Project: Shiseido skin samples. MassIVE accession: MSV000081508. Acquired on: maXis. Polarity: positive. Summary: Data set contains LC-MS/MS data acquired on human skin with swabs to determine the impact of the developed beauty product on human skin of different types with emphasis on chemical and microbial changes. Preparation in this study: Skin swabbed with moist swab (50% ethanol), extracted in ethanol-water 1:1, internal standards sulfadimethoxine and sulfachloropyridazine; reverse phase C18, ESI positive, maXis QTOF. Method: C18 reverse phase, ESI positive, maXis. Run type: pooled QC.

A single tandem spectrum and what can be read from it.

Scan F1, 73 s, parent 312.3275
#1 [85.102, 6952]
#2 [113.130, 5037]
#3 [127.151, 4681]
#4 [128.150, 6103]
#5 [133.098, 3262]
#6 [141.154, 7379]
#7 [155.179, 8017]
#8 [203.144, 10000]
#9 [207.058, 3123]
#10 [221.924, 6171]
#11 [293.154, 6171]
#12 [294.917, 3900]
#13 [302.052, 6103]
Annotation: Tentative composition C20H42NO+. This scan alone may not settle the call. Much of the strong signal is not assigned to this ion.
